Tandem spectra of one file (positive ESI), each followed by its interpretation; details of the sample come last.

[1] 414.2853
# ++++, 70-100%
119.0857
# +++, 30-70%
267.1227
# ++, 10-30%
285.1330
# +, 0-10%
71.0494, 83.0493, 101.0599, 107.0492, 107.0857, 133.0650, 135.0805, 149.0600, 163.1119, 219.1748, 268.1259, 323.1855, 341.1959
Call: [M+NH4]+ of C22H36O6; best candidate, uncertain: CC(C)(C)c1cc(CCC(=O)OCC(CO)(CO)CO)cc(C(C)(C)C)c1O. RT = 3.7 min.
Structure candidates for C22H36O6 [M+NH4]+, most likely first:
CC(C)(C)c1cc(CCC(=O)OCC(CO)(CO)CO)cc(C(C)(C)C)c1O, p=0.64
not listed, p=0.36
Peaks:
341.1959 = C18H29O6+ (C4H11N lost)
285.1330 = C14H21O6+ (C8H19N lost)
219.1748 = C15H23O+ (C7H17NO5 lost)
149.0600 = C9H9O2+
135.0805 = C9H11O+
119.0857 = C9H11+
107.0492 = C7H7O+
101.0599 = C5H9O2+

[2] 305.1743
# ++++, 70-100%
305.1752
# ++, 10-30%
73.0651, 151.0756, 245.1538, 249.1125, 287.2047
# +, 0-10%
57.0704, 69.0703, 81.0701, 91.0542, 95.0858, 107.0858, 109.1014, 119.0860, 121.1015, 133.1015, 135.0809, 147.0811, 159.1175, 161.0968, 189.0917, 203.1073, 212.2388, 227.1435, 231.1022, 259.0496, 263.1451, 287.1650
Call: Best ion formula, uncertain: C18H25O4+. RT = 3.7 min.
Peaks:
305.1752 = C18H25O4+ precursor
287.1650 = C18H23O3+ (H2O lost)
249.1125 = C14H17O4+ (C4H8 lost)
245.1538 = C16H21O2+ (C2H4O2 lost)
231.1022 = C14H15O3+ (C4H10O lost)
227.1435 = C16H19O+ (C2H6O3 lost)
203.1073 = C13H15O2+ (C5H10O2 lost)
189.0917 = C12H13O2+ (C6H12O2 lost)
161.0968 = C11H13O+ (C7H12O3 lost)
159.1175 = C12H15+ (C6H10O4 lost)
151.0756 = C9H11O2+ (C9H14O2 lost)
147.0811 = C10H11O+ (C8H14O3 lost)
135.0809 = C9H11O+ (C9H14O3 lost)
133.1015 = C10H13+ (C8H12O4 lost)
121.1015 = C9H13+ (C9H12O4 lost)
119.0860 = C9H11+ (C9H14O4 lost)
109.1014 = C8H13+ (C10H12O4 lost)
107.0858 = C8H11+ (C10H14O4 lost)
95.0858 = C7H11+
91.0542 = C7H7+
81.0701 = C6H9+
73.0651 = C4H9O+
69.0703 = C5H9+
57.0704 = C4H9+

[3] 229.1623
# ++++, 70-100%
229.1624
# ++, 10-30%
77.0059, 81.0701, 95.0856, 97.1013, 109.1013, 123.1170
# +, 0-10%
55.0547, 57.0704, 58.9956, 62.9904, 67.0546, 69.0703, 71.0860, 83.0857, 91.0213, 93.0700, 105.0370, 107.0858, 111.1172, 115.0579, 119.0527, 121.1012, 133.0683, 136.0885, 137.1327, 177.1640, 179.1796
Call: Likely formula C13H24OS ([M+H]+, ion C13H25OS+). RT = 3.7 min.
Peaks:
229.1624 = C13H25OS+ precursor
179.1796 = C13H23+ (H2OS lost)
177.1640 = C13H21+ (H4OS lost)
137.1327 = C10H17+ (C3H8OS lost)
133.0683 = C6H13OS+ (C7H12 lost)
123.1170 = C9H15+ (C4H10OS lost)
121.1012 = C9H13+ (C4H12OS lost)
119.0527 = C5H11OS+ (C8H14 lost)
115.0579 = C6H11S+ (C7H14O lost)
111.1172 = C8H15+ (C5H10OS lost)
109.1013 = C8H13+ (C5H12OS lost)
107.0858 = C8H11+ (C5H14OS lost)
105.0370 = C4H9OS+ (C9H16 lost)
97.1013 = C7H13+ (C6H12OS lost)
95.0856 = C7H11+ (C6H14OS lost)
93.0700 = C7H9+ (C6H16OS lost)
91.0213 = C3H7OS+ (C10H18 lost)
83.0857 = C6H11+ (C7H14OS lost)
81.0701 = C6H9+ (C7H16OS lost)
77.0059 = C2H5OS+ (C11H20 lost)
71.0860 = C5H11+ (C8H14OS lost)
69.0703 = C5H9+ (C8H16OS lost)
67.0546 = C5H7+ (C8H18OS lost)
62.9904 = CH3OS+ (C12H22 lost)
58.9956 = C2H3S+ (C11H22O lost)
57.0704 = C4H9+ (C9H16OS lost)
55.0547 = C4H7+ (C9H18OS lost)

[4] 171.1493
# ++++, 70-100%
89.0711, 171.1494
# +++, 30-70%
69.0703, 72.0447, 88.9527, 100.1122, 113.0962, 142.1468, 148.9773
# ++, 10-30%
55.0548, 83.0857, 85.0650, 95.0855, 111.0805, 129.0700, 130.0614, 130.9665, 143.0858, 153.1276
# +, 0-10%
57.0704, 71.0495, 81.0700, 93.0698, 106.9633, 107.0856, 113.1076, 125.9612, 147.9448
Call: Likely formula C9H18N2O ([M+H]+, ion C9H19N2O+). RT = 3.7 min.
Structure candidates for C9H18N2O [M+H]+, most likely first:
3-Cyclohexyl-1,1-dimethylurea, CN(C)C(=O)NC1CCCCC1, p=0.31
1-Cyclohexyl-3-ethylurea, CCNC(=O)NC1CCCCC1, p=0.04
not listed, p=0.65
Peaks:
171.1494 = C9H19N2O+ precursor
113.1076 = C6H13N2+ (C3H6O lost)
113.0962 = C7H13O+ (C2H6N2 lost)
111.0805 = C7H11O+ (C2H8N2 lost)
107.0856 = C8H11+ (CH8N2O lost)
100.1122 = C6H14N+ (C3H5NO lost)
95.0855 = C7H11+ (C2H8N2O lost)
93.0698 = C7H9+ (C2H10N2O lost)
89.0711 = C3H9N2O+ (C6H10 lost)
85.0650 = C5H9O+ (C4H10N2 lost)
83.0857 = C6H11+ (C3H8N2O lost)
81.0700 = C6H9+ (C3H10N2O lost)
72.0447 = C3H6NO+ (C6H13N lost)
71.0495 = C4H7O+ (C5H12N2 lost)
69.0703 = C5H9+ (C4H10N2O lost)
57.0704 = C4H9+ (C5H10N2O lost)
55.0548 = C4H7+ (C5H12N2O lost)

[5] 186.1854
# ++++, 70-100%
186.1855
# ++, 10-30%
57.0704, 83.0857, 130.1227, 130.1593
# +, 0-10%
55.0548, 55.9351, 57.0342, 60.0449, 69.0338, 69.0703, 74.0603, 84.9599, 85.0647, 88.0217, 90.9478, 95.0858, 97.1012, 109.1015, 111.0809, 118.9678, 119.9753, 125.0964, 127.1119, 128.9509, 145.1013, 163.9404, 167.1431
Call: Likely formula C11H23NO ([M+H]+, ion C11H24NO+). RT = 3.8 min.
Peaks:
186.1855 = C11H24NO+ precursor
130.1593 = C8H20N+ (C3H4O lost)
130.1227 = C7H16NO+ (C4H8 lost)
127.1119 = C8H15O+ (C3H9N lost)
109.1015 = C8H13+ (C3H11NO lost)
97.1012 = C7H13+ (C4H11NO lost)
95.0858 = C7H11+ (C4H13NO lost)
85.0647 = C5H9O+ (C6H15N lost)
83.0857 = C6H11+ (C5H13NO lost)
74.0603 = C3H8NO+ (C8H16 lost)
69.0703 = C5H9+ (C6H15NO lost)
69.0338 = C4H5O+ (C7H19N lost)
60.0449 = C2H6NO+ (C9H18 lost)
57.0704 = C4H9+ (C7H15NO lost)
57.0342 = C3H5O+ (C8H19N lost)
55.0548 = C4H7+ (C7H17NO lost)

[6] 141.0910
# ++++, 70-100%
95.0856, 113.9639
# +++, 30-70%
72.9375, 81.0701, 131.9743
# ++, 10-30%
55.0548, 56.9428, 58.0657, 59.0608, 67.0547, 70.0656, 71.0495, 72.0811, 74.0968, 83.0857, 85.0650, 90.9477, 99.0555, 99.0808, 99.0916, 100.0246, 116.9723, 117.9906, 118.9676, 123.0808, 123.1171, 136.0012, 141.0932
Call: Neutral losses: H2O to 123.0808, C2H2O to 99.0808, CH2O2 to 95.0856, C2H4O2 to 81.0701. By mass alone: 123.0808 C8H11O+, 99.0916 C5H11N2+, 99.0808 C6H11O+, 99.0555 C4H7N2O+, 95.0856 C7H11+, 85.0650 C5H9O+, 83.0857 C6H11+, 81.0701 C6H9+, 72.0811 C4H10N+, 71.0495 C4H7O+, 70.0656 C4H8N+, 67.0547 C5H7+, 55.0548 C4H7+. No confident formula. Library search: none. RT = 3.8 min

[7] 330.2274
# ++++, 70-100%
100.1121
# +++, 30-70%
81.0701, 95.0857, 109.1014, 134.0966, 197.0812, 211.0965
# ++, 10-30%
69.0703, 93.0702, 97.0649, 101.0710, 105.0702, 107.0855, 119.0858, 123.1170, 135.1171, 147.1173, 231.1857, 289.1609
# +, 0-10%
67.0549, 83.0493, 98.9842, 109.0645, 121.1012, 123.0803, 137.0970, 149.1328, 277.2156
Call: Best ion formula, uncertain: C17H32NO5+. RT = 3.8 min.
Peaks:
149.1328 = C11H17+ (C6H15NO5 lost)
147.1173 = C11H15+ (C6H17NO5 lost)
137.0970 = C9H13O+ (C8H19NO4 lost)
135.1171 = C10H15+ (C7H17NO5 lost)
123.1170 = C9H15+
123.0803 = C8H11O+
121.1012 = C9H13+
119.0858 = C9H11+
109.1014 = C8H13+
109.0645 = C7H9O+
107.0855 = C8H11+
105.0702 = C8H9+
97.0649 = C6H9O+
95.0857 = C7H11+
93.0702 = C7H9+
83.0493 = C5H7O+
81.0701 = C6H9+
69.0703 = C5H9+
67.0549 = C5H7+

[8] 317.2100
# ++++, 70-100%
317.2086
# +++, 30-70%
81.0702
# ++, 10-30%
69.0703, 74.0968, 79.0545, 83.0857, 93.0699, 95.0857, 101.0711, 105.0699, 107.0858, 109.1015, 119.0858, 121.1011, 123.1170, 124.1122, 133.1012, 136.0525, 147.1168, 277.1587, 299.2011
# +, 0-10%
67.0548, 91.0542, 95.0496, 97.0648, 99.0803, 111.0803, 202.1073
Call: By mass alone: 147.1168 C11H15+, 133.1012 C10H13+, 124.1122 C8H14N+, 123.1170 C9H15+, 121.1011 C9H13+, 119.0858 C9H11+, 109.1015 C8H13+, 107.0858 C8H11+, 105.0699 C8H9+, 101.0711 C4H9N2O+, 95.0857 C7H11+, 95.0496 C6H7O+, 93.0699 C7H9+, 91.0542 C7H7+, 83.0857 C6H11+, 81.0702 C6H9+, 79.0545 C6H7+, 74.0968 C4H12N+, 69.0703 C5H9+, 67.0548 C5H7+. No confident formula. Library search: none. RT = 3.8 min

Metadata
Source given for the study: environmental samples
Acquired on: Q Exactive
Study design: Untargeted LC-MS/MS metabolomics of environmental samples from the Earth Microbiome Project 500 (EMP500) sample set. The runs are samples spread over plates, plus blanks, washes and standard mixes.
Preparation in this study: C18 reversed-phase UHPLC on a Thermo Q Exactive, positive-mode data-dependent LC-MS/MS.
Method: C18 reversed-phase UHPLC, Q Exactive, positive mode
Data set: EMP 500 Metabolomics
